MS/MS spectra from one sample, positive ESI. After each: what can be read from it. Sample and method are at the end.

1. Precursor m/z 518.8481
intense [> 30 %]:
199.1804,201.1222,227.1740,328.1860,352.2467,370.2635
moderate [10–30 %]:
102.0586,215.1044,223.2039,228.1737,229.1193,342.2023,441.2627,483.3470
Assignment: Unknown. Eluted at 7.8 min.

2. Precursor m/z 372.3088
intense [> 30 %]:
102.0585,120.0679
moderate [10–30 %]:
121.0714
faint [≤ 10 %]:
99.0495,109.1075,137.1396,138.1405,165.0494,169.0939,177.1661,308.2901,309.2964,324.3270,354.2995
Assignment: Ion formula C21H42NO4+; adduct and structure open. This scan alone may not settle the call. Some main peaks are unassigned, so the spectrum may be mixed. Eluted at 7.0 min.

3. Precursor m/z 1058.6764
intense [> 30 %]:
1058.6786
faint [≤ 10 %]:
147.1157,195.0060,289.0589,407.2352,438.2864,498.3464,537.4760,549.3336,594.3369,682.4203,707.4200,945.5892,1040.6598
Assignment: Tentatively Surfactin C, CC(C)CCCCCCCCCC1CC(O)=NC(CCC(=O)O)C(O)=NC(CC(C)C)C(O)=NC(CC(C)C)C(O)=NC(C(C)C)C(O)=NC(CC(=O)O)C(O)=NC(CC(C)C)C(O)=NC(CC(C)C)C(=O)O1 or a related isomer (C53H93N7O13, [M+Na]+). (p = 0.57). Eluted at 7.8 min.
Ranked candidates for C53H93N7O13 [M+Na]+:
- Surfactin C, CC(C)CCCCCCCCCC1CC(O)=NC(CCC(=O)O)C(O)=NC(CC(C)C)C(O)=NC(CC(C)C)C(O)=NC(C(C)C)C(O)=NC(CC(=O)O)C(O)=NC(CC(C)C)C(O)=NC(CC(C)C)C(=O)O1, p=0.57
- something else, p=0.43
Assigned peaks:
- 1040.6598 C53H91N7NaO12+ (loss of H2O)
- 1058.6786 C53H93N7NaO13+ (precursor)

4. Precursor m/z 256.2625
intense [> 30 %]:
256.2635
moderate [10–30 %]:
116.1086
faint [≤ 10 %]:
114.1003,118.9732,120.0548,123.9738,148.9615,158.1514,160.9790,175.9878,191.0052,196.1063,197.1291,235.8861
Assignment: Tentative composition C16H34NO+. This scan alone may not settle the call. Eluted at 7.2 min.

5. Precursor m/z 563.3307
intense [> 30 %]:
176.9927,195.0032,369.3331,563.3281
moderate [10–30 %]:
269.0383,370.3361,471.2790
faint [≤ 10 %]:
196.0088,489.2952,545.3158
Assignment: Tentatively the lipid LPG 20:0 (C26H53O9P, [M+Na]+). (p = 0.54). Eluted at 7.4 min.
Assigned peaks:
- 176.9927 C3H7NaO5P+
- 195.0032 C3H9NaO6P+
- 563.3281 C26H53NaO9P+ (precursor)

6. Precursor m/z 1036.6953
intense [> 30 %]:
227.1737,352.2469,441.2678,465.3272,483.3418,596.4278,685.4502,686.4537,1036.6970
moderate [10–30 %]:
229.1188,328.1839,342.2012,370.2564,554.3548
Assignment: Ion C53H94N7O13+, likely [M+H]+ of C53H93N7O13; structure open. (p = 0.99). Eluted at 7.8 min.
Ranked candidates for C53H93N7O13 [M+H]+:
- Surfactin C, CC(C)CCCCCCCCCC1CC(O)=NC(CCC(=O)O)C(O)=NC(CC(C)C)C(O)=NC(CC(C)C)C(O)=NC(C(C)C)C(O)=NC(CC(=O)O)C(O)=NC(CC(C)C)C(O)=NC(CC(C)C)C(=O)O1, p=0.11
- CCCCCCCCCCCCC1CC(=O)NC(CCC(=O)O)C(=O)NC(CC(C)C)C(=O)NC(CC(C)C)C(=O)NC(C(C)C)C(=O)NC(CC(=O)O)C(=O)NC(CC(C)C)C(=O)NC(CC(C)C)C(=O)O1, p=0.11
- CCC(C)CCCCCCCCC1CC(O)=NC(CCC(=O)O)C(O)=NC(CC(C)C)C(O)=NC(CC(C)C)C(O)=NC(C(C)C)C(O)=NC(CC(=O)O)C(O)=NC(CC(C)C)C(O)=NC(CC(C)C)C(=O)O1, p=0.06
- CC(C)CCCCCCCCCCC1OC(=O)C(CC(C)C)NC(=O)C(CC(C)C)NC(=O)C(CC(=O)O)NC(=O)C(C(C)C)NC(=O)C(CC(C)C)NC(=O)C(CC(C)C)NC(=O)C(CCC(=O)O)NC1=O, p=0.04
- something else, p=0.68

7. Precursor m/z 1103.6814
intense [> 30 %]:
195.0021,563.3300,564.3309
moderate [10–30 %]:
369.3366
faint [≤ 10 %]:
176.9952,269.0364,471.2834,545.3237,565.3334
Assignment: Tentative composition C52H106NaO18P2+. Another ion of the same compound would help confirm this. Some main peaks are unassigned, so the spectrum may be mixed. Eluted at 7.5 min.

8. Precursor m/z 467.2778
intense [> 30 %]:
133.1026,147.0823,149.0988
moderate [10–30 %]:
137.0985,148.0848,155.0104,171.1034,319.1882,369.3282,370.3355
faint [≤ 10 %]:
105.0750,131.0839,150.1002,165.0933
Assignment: Tentative composition C29H39O5+. Eluted at 7.8 min.

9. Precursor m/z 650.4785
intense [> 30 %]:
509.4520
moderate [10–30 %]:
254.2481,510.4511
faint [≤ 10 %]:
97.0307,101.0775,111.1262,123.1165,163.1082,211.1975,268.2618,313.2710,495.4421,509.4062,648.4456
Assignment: Ion C34H69NO8P+, likely [M+H]+ of C34H68NO8P; structure open. This scan alone may not settle the call. (p = 0.91). Eluted at 9.2 min.
Assigned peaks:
- 123.1165 C9H15+
- 254.2481 C16H32NO+
- 268.2618 C17H34NO+
- 495.4421 C31H59O4+
- 510.4511 C31H60NO4+

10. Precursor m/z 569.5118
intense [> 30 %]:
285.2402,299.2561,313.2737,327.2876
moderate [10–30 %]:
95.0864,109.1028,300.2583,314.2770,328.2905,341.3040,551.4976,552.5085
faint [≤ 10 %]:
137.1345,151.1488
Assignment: Ion formula C35H69O5+; adduct and structure open. Likely class: Glycerolipids. (p = 1.00). Eluted at 9.3 min.
Assigned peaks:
- 95.0864 C7H11+
- 109.1028 C8H13+
- 151.1488 C11H19+
- 313.2737 C19H37O3+
- 327.2876 C20H39O3+
- 341.3040 C21H41O3+

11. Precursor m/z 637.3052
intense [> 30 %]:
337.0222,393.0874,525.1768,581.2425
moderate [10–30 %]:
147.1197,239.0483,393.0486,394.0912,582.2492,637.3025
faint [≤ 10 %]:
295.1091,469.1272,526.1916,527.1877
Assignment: Tentative composition C33H51O8P2+. (p = 0.58). Eluted at 7.6 min.
Ranked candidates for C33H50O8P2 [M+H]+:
- CC(C)(C)c1ccc(OP2(=O)OCC3(CO2)COP(=O)(Oc2ccc(C(C)(C)C)cc2C(C)(C)C)OC3)c(C(C)(C)C)c1, p=0.47
- something else, p=0.53
Assigned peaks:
- 393.0874 C15H23O8P2+
- 581.2425 C29H43O8P2+ (loss of C4H8)
- 637.3025 C33H51O8P2+ (precursor)

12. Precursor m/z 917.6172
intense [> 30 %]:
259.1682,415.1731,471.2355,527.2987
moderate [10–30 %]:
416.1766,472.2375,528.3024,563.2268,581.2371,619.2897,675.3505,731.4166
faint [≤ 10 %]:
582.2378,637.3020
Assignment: [M+H]+ of C56H84O10, probably CC(C)(C)c1cc(CCC(=O)OCC(CO)(COC(=O)CCc2cc(C(C)(C)C)c(O)c(C(C)(C)C)c2)COC(=O)CCc2cc(C(C)(C)C)c(O)c(C(C)(C)C)c2)cc(C(C)(C)C)c1O. (p = 0.72). Eluted at 8.7 min.
Ranked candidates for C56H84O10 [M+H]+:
- CC(C)(C)c1cc(CCC(=O)OCC(CO)(COC(=O)CCc2cc(C(C)(C)C)c(O)c(C(C)(C)C)c2)COC(=O)CCc2cc(C(C)(C)C)c(O)c(C(C)(C)C)c2)cc(C(C)(C)C)c1O, p=0.72
- something else, p=0.28
Assigned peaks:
- 259.1682 C17H23O2+
- 527.2987 C31H43O7+
- 563.2268 C32H35O9+
- 581.2371 C32H37O10+
- 619.2897 C36H43O9+
- 637.3020 C36H45O10+
- 675.3505 C40H51O9+
- 731.4166 C44H59O9+

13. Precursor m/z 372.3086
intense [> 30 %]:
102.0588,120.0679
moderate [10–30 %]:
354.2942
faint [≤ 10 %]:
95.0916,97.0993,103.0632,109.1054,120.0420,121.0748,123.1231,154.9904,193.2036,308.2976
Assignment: Tentative composition C21H42NO4+. This scan alone may not settle the call. Some main peaks are unassigned, so the spectrum may be mixed. Eluted at 7.0 min.

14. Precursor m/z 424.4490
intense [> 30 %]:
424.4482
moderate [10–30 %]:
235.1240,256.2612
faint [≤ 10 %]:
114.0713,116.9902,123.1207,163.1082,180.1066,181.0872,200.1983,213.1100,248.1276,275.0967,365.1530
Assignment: Tentative composition C28H58NO+. This scan alone may not settle the call. Eluted at 9.9 min.

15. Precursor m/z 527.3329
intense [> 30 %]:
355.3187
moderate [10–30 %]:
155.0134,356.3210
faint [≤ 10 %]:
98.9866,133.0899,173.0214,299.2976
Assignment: Probably LPG 19:0, C25H51O9P, as [M+H]+. (p = 0.79). Eluted at 7.0 min.
Assigned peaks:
- 173.0214 C3H10O6P+
- 299.2976 C19H39O2+
- 355.3187 C22H43O3+

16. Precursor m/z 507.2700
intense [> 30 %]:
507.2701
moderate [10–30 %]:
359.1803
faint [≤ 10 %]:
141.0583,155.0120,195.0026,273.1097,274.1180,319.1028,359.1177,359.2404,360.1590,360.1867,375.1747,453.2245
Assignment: [M+Na]+ of C29H40O6, probably CCCc1ccc(C2OC(C(O)CO)C3OC(c4ccc(CCC)cc4)OC(CCC)C3O2)cc1. Another ion of the same compound would help confirm this. (p = 0.71). Eluted at 6.9 min.
Assigned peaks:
- 273.1097 C14H18NaO4+
- 507.2701 C29H40NaO6+ (precursor)

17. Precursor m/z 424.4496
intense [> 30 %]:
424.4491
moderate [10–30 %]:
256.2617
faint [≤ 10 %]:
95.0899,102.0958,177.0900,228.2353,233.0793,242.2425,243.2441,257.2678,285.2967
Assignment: Tentative composition C28H58NO+. This scan alone may not settle the call. Eluted at 9.9 min.

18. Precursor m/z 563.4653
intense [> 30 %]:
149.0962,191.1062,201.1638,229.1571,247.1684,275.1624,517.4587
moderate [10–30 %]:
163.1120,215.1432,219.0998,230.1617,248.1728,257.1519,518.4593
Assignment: Ion C35H63O5+, likely [M+H]+ of C35H62O5; structure open. (p = 0.87). Eluted at 9.8 min.
Assigned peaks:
- 149.0962 C10H13O+
- 163.1120 C11H15O+
- 191.1062 C12H15O2+
- 201.1638 C15H21+
- 215.1432 C15H19O+
- 247.1684 C16H23O2+
- 275.1624 C17H23O3+
- 517.4587 C34H61O3+ (loss of CH2O2)

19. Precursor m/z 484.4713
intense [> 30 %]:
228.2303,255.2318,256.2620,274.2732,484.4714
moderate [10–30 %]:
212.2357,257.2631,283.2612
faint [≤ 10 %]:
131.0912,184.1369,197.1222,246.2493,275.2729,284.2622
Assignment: Tentative formulas, best first: C30H62NO3+ (score 0.56, explains 45%). Top candidate: [M+H]+ of C30H61NO3. Under C30H62NO3+: main product ions: 274.2732 C16H36NO2+, 256.2620 C16H34NO+, 255.2318 C16H31O2+. Eluted at 8.8 min.

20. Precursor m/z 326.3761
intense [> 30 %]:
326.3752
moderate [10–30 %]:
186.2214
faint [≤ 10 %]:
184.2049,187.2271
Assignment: Tentative formulas, best first: C22H48N+ (score 0.68, explains 58%). Under C22H48N+: main product ions: 186.2214 C12H28N+, 184.2049 C12H26N+. Eluted at 6.8 min.

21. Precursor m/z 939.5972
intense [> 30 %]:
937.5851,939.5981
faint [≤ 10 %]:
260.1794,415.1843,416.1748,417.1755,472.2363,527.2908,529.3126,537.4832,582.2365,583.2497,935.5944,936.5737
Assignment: Tentative composition C56H84NaO10+. Another ion of the same compound would help confirm this. Eluted at 8.7 min.

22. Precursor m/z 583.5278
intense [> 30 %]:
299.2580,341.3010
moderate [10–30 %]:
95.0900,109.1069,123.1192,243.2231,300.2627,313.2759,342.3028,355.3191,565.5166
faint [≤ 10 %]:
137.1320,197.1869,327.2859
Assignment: Ion C36H71O5+, likely [M+H]+ of C36H70O5; structure open. Some main peaks are unassigned, so the spectrum may be mixed. Eluted at 9.6 min.

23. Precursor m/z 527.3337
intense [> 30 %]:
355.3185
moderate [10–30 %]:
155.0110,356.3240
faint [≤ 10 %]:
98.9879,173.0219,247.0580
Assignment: Probably LPG 19:0, C25H51O9P, as [M+H]+. (p = 0.79). Eluted at 7.1 min.
Assigned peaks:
- 155.0110 C3H8O5P+
- 173.0219 C3H10O6P+
- 355.3185 C22H43O3+

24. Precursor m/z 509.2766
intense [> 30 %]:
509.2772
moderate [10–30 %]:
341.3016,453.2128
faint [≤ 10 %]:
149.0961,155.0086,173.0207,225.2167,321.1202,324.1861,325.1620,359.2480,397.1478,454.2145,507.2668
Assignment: Ion formula C29H43NaO4P+; adduct and structure open. Another ion of the same compound would help confirm this. Eluted at 6.8 min.

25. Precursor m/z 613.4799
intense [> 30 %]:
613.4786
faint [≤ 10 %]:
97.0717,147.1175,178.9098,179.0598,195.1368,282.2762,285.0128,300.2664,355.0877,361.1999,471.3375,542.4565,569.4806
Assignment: Tentative composition C37H66NaO5+. Another ion of the same compound would help confirm this. Eluted at 9.6 min.

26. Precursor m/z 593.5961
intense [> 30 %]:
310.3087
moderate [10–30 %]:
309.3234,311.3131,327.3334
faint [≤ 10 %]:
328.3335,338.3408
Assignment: Likely CCCCCCCCCCCCCCCCCC(=O)NCCNC(=O)CCCCCCCCCCCCCCCCC or a close isomer (C38H76N2O2, [M+H]+). (p = 0.74). Eluted at 9.7 min.
Ranked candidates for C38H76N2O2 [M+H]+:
- CCCCCCCCCCCCCCCCCC(=O)NCCNC(=O)CCCCCCCCCCCCCCCCC, p=0.74
- something else, p=0.26
Assigned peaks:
- 310.3087 C20H40NO+
- 338.3408 C22H44NO+

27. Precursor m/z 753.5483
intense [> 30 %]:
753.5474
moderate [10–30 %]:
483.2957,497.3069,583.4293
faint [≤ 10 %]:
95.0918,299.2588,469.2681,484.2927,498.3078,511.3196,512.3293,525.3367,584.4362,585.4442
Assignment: Unknown. Eluted at 10.0 min.

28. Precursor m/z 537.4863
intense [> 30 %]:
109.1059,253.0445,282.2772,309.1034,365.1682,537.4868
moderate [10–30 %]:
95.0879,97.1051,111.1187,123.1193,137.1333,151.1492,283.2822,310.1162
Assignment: Small ions: 151.1492 C11H19+, 137.1333 C10H17+. Eluted at 9.1 min.

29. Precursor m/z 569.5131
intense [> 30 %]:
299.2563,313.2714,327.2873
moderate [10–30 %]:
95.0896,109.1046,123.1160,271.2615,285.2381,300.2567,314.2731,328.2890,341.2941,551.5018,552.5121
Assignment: Tentative composition C35H69O5+. Eluted at 9.3 min.
Assigned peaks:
- 123.1160 C9H15+
- 271.2615 C17H35O2+
- 299.2563 C18H35O3+
- 327.2873 C20H39O3+
- 551.5018 C35H67O4+ (loss of H2O)

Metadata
Source: Bacillus subtilis
Acquired on: maXis
Study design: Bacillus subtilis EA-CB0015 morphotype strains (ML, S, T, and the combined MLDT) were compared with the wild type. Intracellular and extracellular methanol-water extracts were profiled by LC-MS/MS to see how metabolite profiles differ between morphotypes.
Sample: strain: EA-CB0015; genotype: morphotype S
Project: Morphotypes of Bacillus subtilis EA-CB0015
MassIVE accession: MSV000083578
